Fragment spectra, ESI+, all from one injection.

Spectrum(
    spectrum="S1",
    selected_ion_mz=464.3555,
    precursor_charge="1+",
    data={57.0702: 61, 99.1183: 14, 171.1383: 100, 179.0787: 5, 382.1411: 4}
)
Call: Likely Tetraethylene glycol di(2-ethylhexanoate), CCCCC(CC)C(=O)OCCOCCOCCOCCOC(=O)C(CC)CCCC (C24H46O7, [M+NH4]+). Confidence 0.89. Retention time: 19.0 min.
Peak assignments: 57.0702 C4H9+ | 171.1383 C10H19O2+
Chance of each structure for C24H46O7 [M+NH4]+: Tetraethylene glycol di(2-ethylhexanoate), CCCCC(CC)C(=O)OCCOCCOCCOCCOC(=O)C(CC)CCCC 0.89 | not listed 0.11

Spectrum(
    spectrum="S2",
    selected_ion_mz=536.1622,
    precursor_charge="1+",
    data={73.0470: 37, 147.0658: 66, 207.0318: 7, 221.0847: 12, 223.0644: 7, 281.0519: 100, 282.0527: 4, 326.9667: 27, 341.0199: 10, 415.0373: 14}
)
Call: Reads as siloxane background ion. Confidence 0.95. Retention time: 19.0 min.

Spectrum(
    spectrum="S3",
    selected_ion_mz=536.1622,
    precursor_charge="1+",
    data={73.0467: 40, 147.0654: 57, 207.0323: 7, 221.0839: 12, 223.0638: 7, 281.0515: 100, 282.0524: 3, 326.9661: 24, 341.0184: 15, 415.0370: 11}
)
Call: Reads as siloxane background ion. Confidence 0.95. Retention time: 19.0 min.

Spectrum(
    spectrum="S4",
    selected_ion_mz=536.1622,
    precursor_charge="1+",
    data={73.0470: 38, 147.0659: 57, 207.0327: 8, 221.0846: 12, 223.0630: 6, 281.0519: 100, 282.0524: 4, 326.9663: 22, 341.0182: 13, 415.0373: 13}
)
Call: Reads as siloxane background ion. Confidence 0.95. Retention time: 19.0 min.

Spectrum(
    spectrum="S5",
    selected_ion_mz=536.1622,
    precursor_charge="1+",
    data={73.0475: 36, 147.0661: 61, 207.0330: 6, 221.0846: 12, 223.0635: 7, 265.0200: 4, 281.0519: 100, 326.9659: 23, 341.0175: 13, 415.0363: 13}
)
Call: Reads as siloxane background ion. Confidence 0.95. Retention time: 19.1 min.

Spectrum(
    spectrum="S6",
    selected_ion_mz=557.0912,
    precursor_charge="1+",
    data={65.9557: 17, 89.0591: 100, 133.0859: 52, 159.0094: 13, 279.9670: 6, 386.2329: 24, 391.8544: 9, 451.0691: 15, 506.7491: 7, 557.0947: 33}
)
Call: By mass alone: 133.0859 C6H13O3+, 89.0591 C4H9O2+. Formula: undetermined. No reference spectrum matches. Retention time: 19.1 min.

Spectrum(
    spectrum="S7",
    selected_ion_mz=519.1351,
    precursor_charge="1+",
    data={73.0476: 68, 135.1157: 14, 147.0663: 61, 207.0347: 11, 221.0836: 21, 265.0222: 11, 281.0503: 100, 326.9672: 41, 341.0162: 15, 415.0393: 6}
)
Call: Reads as siloxane background ion. Confidence 0.95. Retention time: 19.1 min.

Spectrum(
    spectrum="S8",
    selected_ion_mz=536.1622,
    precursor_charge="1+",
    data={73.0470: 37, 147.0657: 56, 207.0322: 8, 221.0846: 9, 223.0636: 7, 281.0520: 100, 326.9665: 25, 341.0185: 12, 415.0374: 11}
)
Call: Reads as siloxane background ion. Confidence 0.95. Retention time: 19.1 min.

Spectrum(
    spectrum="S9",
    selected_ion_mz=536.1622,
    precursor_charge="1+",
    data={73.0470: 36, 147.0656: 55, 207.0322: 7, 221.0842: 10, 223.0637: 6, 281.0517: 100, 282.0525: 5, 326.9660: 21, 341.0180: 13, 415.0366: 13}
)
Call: Reads as siloxane background ion. Confidence 0.95. Retention time: 19.1 min.

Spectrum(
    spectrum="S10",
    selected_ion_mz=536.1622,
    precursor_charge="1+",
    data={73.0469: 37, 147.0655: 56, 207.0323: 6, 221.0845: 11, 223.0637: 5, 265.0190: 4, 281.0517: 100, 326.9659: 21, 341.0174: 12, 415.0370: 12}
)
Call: Reads as siloxane background ion. Confidence 0.95. Retention time: 19.1 min.

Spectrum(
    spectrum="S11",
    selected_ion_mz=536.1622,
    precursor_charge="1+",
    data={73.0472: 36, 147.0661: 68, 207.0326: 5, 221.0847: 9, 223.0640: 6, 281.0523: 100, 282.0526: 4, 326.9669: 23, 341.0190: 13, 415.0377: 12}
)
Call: Reads as siloxane background ion. Confidence 0.95. Retention time: 19.1 min.

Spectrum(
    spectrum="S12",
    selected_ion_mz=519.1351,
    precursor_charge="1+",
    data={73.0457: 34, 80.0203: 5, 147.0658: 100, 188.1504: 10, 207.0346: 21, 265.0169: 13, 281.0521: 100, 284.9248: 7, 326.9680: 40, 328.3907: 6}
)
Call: Reads as siloxane background ion. Confidence 0.95. Retention time: 19.1 min.

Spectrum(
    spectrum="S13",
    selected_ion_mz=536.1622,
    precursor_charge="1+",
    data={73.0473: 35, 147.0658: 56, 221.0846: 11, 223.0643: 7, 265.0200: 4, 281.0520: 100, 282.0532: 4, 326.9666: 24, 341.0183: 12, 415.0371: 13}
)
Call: Reads as siloxane background ion. Confidence 0.95. Retention time: 19.1 min.

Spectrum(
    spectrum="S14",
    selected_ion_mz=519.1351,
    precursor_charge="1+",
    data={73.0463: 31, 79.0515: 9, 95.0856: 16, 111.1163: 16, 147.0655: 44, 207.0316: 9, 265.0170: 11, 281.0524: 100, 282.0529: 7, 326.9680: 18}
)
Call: Reads as siloxane background ion. Confidence 0.95. Retention time: 19.1 min.

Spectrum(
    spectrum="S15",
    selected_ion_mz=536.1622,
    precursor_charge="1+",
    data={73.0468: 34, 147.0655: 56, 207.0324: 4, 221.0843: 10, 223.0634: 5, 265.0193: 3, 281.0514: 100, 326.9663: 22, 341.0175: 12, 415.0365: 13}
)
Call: Reads as siloxane background ion. Confidence 0.95. Retention time: 19.2 min.

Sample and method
Species: Sandwithia guyanensis
Instrument: 6520 Quadrupole Time-of-Flight LC/MS
Preparation in this study: Bark extract fractionated chromatographically; fractions analysed by LC-MS/MS in positive mode on an Agilent 6520 QTOF.
Fraction: F13
Material: bark
Dataset: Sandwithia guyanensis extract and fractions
